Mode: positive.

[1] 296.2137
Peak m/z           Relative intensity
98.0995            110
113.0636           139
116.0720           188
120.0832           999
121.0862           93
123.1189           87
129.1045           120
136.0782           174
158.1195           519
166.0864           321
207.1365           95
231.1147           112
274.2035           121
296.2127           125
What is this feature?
Small ions: 129.1045 C6H13N2O+, 123.1189 C9H15+. Retention time: 37 s.

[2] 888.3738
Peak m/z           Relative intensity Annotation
365.1423           173
422.1586           243
549.2001           144
559.1765           239
577.2001           361
594.2227           190
716.3219           229
739.2806           188
740.2492           370
741.2615           187
757.2707           546                C34H41N6O14+ (loss of C5H13N3O)
758.2823           251
759.2698           145
888.3679           999                precursor
Identity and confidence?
Ion C39H54N9O15+, likely [M+H]+ of C39H53N9O15; structure open. This scan alone may not settle the call. Estimated probability 0.75. Retention time: 209 s.
Candidates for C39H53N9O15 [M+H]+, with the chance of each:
CC(C)CC(NC(=O)C(Cc1ccc(O)cc1)NC(=O)C(CC(N)=O)NC(=O)C(N)CO)C(=O)NC(Cc1ccc(O)cc1)C(=O)NC(CC(=O)O)C(=O)NC(CC(N)=O)C(=O)O (in silico) (0.10)
not listed (0.90)

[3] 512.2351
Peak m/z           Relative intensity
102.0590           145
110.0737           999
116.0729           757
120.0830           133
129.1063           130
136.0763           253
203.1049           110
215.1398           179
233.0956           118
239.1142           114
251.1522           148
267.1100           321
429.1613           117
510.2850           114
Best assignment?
Small ions: 116.0729 C5H10NO2+. Retention time: 180 s.

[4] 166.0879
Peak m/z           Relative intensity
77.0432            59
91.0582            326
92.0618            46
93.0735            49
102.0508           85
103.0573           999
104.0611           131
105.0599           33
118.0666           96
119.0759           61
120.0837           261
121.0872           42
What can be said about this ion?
Best ion formula, uncertain: C9H12NO2+. Some main peaks are unassigned, so the spectrum may be mixed. Retention time: 27 s.

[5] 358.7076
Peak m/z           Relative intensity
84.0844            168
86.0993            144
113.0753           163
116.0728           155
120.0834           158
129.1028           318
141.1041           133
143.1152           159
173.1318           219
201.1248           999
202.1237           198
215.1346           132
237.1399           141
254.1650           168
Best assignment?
Small ions: 116.0728 C5H10NO2+. Retention time: 202 s.

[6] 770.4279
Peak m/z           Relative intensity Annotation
227.1053           329
231.0603           218
273.0702           243
326.1693           648
388.0983           745
425.2379           187
455.2065           146                C21H31N2O9+
473.1856           353
501.1806           999                C20H29N4O11+
542.3170           512
543.3209           182
554.2866           290
572.2179           424                C23H34N5O12+ (loss of C12H26N2)
653.3483           148
Annotation?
Ion C35H60N7O12+, likely [M+H]+ of C35H59N7O12; structure open. This scan alone may not settle the call. Estimated probability 0.82. Retention time: 230 s.

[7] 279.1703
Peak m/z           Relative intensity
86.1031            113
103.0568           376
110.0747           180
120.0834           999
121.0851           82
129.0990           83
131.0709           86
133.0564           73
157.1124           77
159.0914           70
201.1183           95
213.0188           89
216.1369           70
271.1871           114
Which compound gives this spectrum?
Ion C15H23N2O3+, likely [M+H]+ of C15H22N2O3; structure open. Some main peaks are unassigned, so the spectrum may be mixed. Retention time: 193 s.

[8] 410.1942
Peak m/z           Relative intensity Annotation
84.0846            187
86.1008            258
129.1039           999                C6H13N2O+
136.0773           497                C8H10NO+
138.0981           205
139.0881           211                C7H11N2O+
155.0807           156                C7H11N2O2+
156.1023           240                C8H14NO2+
165.0542           250
183.1166           223                C14H15+
185.0948           180                C8H13N2O3+
201.1269           505
225.1703           173
240.1413           165                C16H18NO+ (loss of C3H10N2O6)
What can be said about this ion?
Ion C19H28N3O7+, likely [M+H]+ of C19H27N3O7; structure open. This scan alone may not settle the call. Estimated probability 0.77. Retention time: 188 s.
Candidates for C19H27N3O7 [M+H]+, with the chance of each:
Glu-Val-Tyr, CC(C)C(NC(=O)C(N)CCC(=O)O)C(=O)NC(Cc1ccc(O)cc1)C(=O)O (0.06)
Val-Glu-Tyr, CC(C)C(N)C(=O)NC(CCC(=O)O)C(=O)NC(Cc1ccc(O)cc1)C(=O)O (0.04)
not listed (0.90)

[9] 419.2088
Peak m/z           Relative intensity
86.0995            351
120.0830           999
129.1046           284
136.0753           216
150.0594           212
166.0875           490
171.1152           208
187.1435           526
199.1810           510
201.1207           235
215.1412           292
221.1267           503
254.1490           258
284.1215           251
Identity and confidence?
Small ions: 129.1046 C6H13N2O+. Retention time: 196 s.

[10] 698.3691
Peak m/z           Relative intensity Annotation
127.0857           67
155.0809           111
215.1380           68
216.0975           79
244.0931           101
252.1341           129
323.2038           54
352.1946           55
357.1756           78
360.1315           999
361.1353           172
493.2013           57                 C21H29N6O8+
696.3853           51
698.3720           83                 precursor
What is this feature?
Best ion formula, uncertain: C31H52N7O11+. This scan alone may not settle the call. Estimated probability 0.73. Retention time: 198 s.

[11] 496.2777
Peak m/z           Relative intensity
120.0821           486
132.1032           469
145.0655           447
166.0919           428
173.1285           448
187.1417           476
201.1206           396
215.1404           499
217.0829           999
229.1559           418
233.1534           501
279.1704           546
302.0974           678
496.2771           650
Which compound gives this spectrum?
Best ion formula, uncertain: C26H42NO6S+. The call may need more than this one scan. Retention time: 216 s.

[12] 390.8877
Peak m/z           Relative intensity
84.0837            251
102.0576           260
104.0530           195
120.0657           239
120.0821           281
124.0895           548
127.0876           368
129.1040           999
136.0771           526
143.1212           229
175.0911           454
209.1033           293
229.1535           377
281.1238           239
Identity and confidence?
Small ions: 120.0657 C4H10NO3+. Retention time: 192 s.

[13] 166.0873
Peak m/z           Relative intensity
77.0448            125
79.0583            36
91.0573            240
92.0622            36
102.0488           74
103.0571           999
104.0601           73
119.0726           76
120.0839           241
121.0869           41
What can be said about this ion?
Best ion formula, uncertain: C9H12NO2+. Some main peaks are unassigned, so the spectrum may be mixed. Retention time: 20 s.

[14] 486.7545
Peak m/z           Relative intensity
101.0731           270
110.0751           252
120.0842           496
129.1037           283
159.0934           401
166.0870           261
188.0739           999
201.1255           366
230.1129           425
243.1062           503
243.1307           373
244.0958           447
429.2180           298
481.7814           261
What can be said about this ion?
Small ions: 101.0731 C4H9N2O+. Retention time: 198 s.

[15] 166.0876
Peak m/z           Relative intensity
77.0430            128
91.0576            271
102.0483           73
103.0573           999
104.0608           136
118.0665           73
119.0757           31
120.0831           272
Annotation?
Best ion formula, uncertain: C9H12NO2+. Some main peaks are unassigned, so the spectrum may be mixed. Retention time: 29 s.

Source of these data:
Sample origin: Homo sapiens
Instrument: maXis
This injection: clinical group: cystic fibrosis; extract: ethyl acetate and methanol; method: Bruker maXis Impact II, C18 reversed-phase LC-MS/MS; material: sputum
Project: Longitudinal CF Sputum Samples
